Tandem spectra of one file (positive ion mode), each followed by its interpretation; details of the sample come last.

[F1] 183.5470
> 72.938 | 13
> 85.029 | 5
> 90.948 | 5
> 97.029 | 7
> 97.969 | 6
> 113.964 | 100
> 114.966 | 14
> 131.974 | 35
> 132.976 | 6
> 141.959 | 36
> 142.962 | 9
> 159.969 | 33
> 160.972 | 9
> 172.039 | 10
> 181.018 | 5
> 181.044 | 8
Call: Reads as inorganic or metal-containing ion. Estimated probability 0.65. Retention 362 s.

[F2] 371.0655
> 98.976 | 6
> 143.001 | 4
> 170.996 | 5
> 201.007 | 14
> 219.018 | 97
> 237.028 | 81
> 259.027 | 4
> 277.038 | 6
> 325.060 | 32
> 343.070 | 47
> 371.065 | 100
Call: Mass differences fit CO to 343.070, CH2O2 to 325.060. Retention 366 s.

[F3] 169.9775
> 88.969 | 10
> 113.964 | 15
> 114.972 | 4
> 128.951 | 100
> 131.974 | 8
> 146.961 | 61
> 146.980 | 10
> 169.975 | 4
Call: Reads as inorganic or metal-containing ion. Estimated probability 0.80. Retention 380 s.

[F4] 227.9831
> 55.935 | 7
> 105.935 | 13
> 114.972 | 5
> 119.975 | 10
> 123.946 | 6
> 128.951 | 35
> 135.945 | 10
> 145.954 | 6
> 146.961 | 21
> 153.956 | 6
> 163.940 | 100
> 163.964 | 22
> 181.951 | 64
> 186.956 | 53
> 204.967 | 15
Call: Reads as inorganic or metal-containing ion. Estimated probability 0.80. Retention 391 s.

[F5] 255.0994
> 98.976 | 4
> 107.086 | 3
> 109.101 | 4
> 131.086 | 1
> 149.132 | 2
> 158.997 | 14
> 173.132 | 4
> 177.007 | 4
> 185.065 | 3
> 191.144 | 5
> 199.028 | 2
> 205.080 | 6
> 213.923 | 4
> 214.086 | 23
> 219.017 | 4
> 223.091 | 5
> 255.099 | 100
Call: Composition C14H16NaO3+; not identified further. Another ion of the same compound would help confirm this. Retention 419 s.

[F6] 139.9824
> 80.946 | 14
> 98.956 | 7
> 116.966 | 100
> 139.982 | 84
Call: Reads as inorganic or metal-containing ion. A better scan would help confirm this. Estimated probability 0.78. Retention 435 s.

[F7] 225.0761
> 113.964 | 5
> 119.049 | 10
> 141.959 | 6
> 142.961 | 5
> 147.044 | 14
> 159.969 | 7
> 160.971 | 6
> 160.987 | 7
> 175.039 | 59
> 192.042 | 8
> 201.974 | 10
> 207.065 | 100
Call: [M+H]+ of C11H12O5, probably Sinapic acid, COc1cc(C=CC(=O)O)cc(OC)c1O. Likely class: Cinnamic acids and derivatives. Estimated probability 0.83. Retention 444 s.
Assigned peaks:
- 119.049 C8H7O+
- 147.044 C9H7O2+ coumaroyl acylium
- 175.039 C10H7O3+ loss of CH6O2
- 207.065 C11H11O4+ loss of H2O
Candidates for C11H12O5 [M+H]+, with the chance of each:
- 0.83 Sinapic acid, COc1cc(C=CC(=O)O)cc(OC)c1O
- 0.17 none of these

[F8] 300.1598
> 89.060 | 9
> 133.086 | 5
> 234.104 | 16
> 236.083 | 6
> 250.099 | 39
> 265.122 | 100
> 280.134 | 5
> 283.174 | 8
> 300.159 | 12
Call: [M+NH4]+ of C18H18O3; best candidate, uncertain: COc1cc2c3c(c1OC)-c1ccccc1CC3OCC2. Estimated probability 0.54. Retention 487 s.
Assigned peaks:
- 234.104 C17H14O+•
- 250.099 C17H14O2+•
- 265.122 C18H17O2+ loss of H2O + NH3
- 300.159 C18H22NO3+ (precursor)
Candidates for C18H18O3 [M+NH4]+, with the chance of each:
- 0.54 COc1cc2c3c(c1OC)-c1ccccc1CC3OCC2
- 0.46 none of these

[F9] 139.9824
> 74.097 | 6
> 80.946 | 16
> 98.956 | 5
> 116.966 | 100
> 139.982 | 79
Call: Reads as inorganic or metal-containing ion. A better scan would help confirm this. Estimated probability 0.78. Retention 487 s.

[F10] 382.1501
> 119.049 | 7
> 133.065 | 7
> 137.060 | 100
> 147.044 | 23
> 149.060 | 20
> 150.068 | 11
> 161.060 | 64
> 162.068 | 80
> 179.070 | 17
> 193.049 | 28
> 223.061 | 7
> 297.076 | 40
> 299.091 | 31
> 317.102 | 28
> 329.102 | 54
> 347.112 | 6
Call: [M+NH4]+ of C18H20O8; best candidate, uncertain: guaiacylglycerol-beta-vanillic acid ether, COc1cc(C(O)C(CO)Oc2ccc(C(=O)O)cc2OC)ccc1O. Estimated probability 0.52. Retention 492 s.
Assigned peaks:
- 119.049 C8H7O+
- 133.065 C9H9O+
- 137.060 C8H9O2+
- 147.044 C9H7O2+
- 149.060 C9H9O2+
- 150.068 C9H10O2+•
- 161.060 C10H9O2+
- 162.068 C10H10O2+•
- 179.070 C10H11O3+
- 193.049 C10H9O4+
- 223.061 C11H11O5+
- 297.076 C17H13O5+ loss of CH11NO3
- 299.091 C17H15O5+ loss of CH9NO3
- 317.102 C17H17O6+ loss of CH7NO2
- 329.102 C18H17O6+ loss of 2 H2O + NH3
- 347.112 C18H19O7+ loss of H2O + NH3
Candidates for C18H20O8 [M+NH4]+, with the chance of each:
- 0.52 guaiacylglycerol-beta-vanillic acid ether, COc1cc(C(O)C(CO)Oc2ccc(C(=O)O)cc2OC)ccc1O
- 0.07 COc1cc(C(=O)O)ccc1Oc1ccc(C(O)C(O)CO)cc1OC
- 0.41 none of these

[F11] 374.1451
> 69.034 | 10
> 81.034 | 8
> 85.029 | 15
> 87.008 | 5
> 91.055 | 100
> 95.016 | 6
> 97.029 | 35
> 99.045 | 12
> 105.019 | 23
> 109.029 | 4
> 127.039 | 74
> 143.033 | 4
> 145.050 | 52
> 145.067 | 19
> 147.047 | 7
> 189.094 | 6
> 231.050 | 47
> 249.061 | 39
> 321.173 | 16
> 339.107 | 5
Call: [M+NH4]+ of C16H20O9; a weak lead is O=C(O)CC(=O)OCC1OC(OCc2ccccc2)C(O)C(O)C1O or something close to it. Estimated probability 0.52. Retention 496 s.
Assigned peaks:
- 69.034 C4H5O+
- 81.034 C5H5O+
- 85.029 C4H5O2+
- 87.008 C3H3O3+
- 91.055 C7H7+
- 97.029 C5H5O2+
- 99.045 C5H7O2+
- 105.019 C3H5O4+
- 109.029 C6H5O2+
- 127.039 C6H7O3+
- 143.033 C6H7O4+
- 145.050 C6H9O4+
- 231.050 C9H11O7+
- 249.061 C9H13O8+
- 339.107 C16H19O8+ loss of H2O + NH3
Candidates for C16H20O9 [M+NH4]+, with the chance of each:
- 0.32 O=C(O)CC(=O)OCC1OC(OCc2ccccc2)C(O)C(O)C1O
- 0.68 none of these

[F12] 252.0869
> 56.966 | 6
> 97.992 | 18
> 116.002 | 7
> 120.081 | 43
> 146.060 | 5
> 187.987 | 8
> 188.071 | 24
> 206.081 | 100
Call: [M+H]+ of C12H13NO5, probably n-carboxyacetyl-d-phenylalanine, O=C(O)CC(=O)NC(Cc1ccccc1)C(=O)O. Likely class: Carboxylic acids and derivatives. Estimated probability 0.73. Retention 497 s.
Assigned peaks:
- 120.081 C8H10N+ phenylalanine immonium
- 146.060 C9H8NO+
- 188.071 C11H10NO2+ loss of CH2O2 + H2O
- 206.081 C11H12NO3+ loss of CH2O2
Candidates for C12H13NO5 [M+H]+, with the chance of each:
- 0.73 n-carboxyacetyl-d-phenylalanine, O=C(O)CC(=O)NC(Cc1ccccc1)C(=O)O
- 0.27 none of these

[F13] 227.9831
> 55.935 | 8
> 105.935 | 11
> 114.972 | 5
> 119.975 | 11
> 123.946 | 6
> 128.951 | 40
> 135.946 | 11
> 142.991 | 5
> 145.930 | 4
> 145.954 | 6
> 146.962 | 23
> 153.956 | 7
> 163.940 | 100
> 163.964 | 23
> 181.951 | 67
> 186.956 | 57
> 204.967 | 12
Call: Reads as inorganic or metal-containing ion. Estimated probability 0.80. Retention 508 s.

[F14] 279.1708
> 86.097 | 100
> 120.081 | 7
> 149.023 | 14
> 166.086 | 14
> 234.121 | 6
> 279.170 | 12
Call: [M+H]+ of C15H22N2O3; a weak lead is H-Leu-Phe-OH, CC(C)CC(N)C(=O)NC(Cc1ccccc1)C(=O)O or something close to it. Estimated probability 0.51. Retention 509 s.
Assigned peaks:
- 86.097 C5H12N+
- 120.081 C8H10N+
- 149.023 C8H5O3+
- 166.086 C9H12NO2+
- 279.170 C15H23N2O3+ (precursor)
Candidates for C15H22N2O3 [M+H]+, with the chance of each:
- 0.51 H-Leu-Phe-OH, CC(C)CC(N)C(=O)NC(Cc1ccccc1)C(=O)O
- 0.06 H-Ile-Phe, CCC(C)C(N)C(=O)NC(Cc1ccccc1)C(=O)O
- 0.43 none of these

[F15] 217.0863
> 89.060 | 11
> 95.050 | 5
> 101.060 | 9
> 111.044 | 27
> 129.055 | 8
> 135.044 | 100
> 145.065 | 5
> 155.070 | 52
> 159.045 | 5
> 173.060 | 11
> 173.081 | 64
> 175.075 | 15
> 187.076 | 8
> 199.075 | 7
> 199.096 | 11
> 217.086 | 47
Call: Best ion formula, uncertain: C13H13O3+. The call may need more than this one scan. Estimated probability 0.84. Retention 536 s.
Assigned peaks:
- 95.050 C6H7O+
- 101.060 C5H9O2+
- 111.044 C6H7O2+
- 129.055 C6H9O3+ loss of C7H4
- 135.044 C8H7O2+ loss of C5H6O
- 145.065 C10H9O+ loss of C3H4O2
- 159.045 C10H7O2+ loss of C3H6O
- 173.060 C11H9O2+ loss of C2H4O
- 175.075 C11H11O2+ loss of C2H2O
- 187.076 C12H11O2+ loss of CH2O
- 199.075 C13H11O2+ loss of H2O
- 217.086 C13H13O3+ (precursor)
Candidates, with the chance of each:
- 0.29 6-(1,3-benzodioxol-5-yl)hex-5-enoic acid, O=C(O)CCCC=Cc1ccc2c(c1)OCO2 as [M+H-H2O]+
- 0.19 6-(3,4-Methylenedioxyphenyl)-3,5-hexadien-2-one, CC(=O)C=CC=Cc1ccc2c(c1)OCO2 as [M+H]+
- 0.03 4-(1,3-benzodioxol-5-yl)cyclohex-3-en-1-one, O=C1CC=C(c2ccc3c(c2)OCO3)CC1 as [M+H]+
- 0.49 none of these

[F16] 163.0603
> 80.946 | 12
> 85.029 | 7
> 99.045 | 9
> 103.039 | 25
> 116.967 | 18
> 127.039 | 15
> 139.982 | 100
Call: Composition C6H11O5+; not identified further. Some main peaks are unassigned, so the spectrum may be mixed. Retention 539 s.

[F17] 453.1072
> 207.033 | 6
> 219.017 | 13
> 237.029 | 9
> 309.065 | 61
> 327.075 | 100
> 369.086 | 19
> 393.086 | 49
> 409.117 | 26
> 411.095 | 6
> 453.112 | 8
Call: Mass differences fit CO2 to 409.117, C2H4O2 to 393.086. Ranked ion formulas (unconfirmed): C17H25O12S+ (score 0.45, explains 81%). Retention 540 s.

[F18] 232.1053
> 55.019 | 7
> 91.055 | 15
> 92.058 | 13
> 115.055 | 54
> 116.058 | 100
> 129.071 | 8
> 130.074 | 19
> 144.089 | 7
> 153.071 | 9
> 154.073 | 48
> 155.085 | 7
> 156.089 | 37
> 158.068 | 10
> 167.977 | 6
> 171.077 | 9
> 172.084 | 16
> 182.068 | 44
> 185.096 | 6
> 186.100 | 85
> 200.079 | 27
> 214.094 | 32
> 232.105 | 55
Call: Composition C14H15O3+; not identified further. What was isolated is the M+1 isotope of that ion. Retention 552 s.

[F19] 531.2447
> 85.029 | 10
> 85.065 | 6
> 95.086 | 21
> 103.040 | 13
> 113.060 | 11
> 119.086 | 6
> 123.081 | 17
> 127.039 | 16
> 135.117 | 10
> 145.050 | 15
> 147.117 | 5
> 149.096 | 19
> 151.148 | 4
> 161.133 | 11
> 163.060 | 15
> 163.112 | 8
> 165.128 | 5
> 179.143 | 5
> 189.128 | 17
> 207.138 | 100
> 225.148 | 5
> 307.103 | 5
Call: Likely formula C25H38O12 ([M+H]+, ion C25H39O12+). Estimated probability 0.79. Retention 556 s.
Assigned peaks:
- 85.029 C4H5O2+
- 85.065 C5H9O+
- 95.086 C7H11+
- 103.040 C4H7O3+
- 113.060 C6H9O2+
- 119.086 C9H11+
- 123.081 C8H11O+
- 127.039 C6H7O3+
- 135.117 C10H15+
- 145.050 C6H9O4+
- 147.117 C11H15+
- 149.096 C10H13O+
- 151.148 C11H19+
- 161.133 C12H17+
- 163.060 C6H11O5+
- 163.112 C11H15O+
- 165.128 C11H17O+
- 179.143 C12H19O+
- 189.128 C13H17O+
- 207.138 C13H19O2+
- 225.148 C13H21O3+
- 307.103 C12H19O9+

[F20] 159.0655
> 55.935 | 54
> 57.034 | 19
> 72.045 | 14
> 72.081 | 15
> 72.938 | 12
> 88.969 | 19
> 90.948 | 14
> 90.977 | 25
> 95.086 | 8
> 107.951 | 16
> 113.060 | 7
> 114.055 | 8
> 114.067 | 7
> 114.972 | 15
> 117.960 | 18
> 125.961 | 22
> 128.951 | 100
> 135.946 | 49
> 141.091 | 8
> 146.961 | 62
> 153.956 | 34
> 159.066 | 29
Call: Best ion formula, uncertain: C7H11O4+. May be an in-source fragment. Some main peaks are unassigned, so the spectrum may be mixed. Retention 586 s.

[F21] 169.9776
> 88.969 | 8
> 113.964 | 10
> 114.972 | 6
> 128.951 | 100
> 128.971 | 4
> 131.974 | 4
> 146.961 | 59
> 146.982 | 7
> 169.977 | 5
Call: Reads as inorganic or metal-containing ion. Estimated probability 0.80. Retention 612 s.

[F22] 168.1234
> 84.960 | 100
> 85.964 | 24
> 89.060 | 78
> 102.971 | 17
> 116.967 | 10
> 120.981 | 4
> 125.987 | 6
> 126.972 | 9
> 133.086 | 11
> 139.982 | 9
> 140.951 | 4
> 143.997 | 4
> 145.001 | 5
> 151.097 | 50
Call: Composition C6H18NO4+; not identified further. Retention 613 s.

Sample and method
Organism: Piper auritum
Acquired on: Q Exactive
Material: stem
Study: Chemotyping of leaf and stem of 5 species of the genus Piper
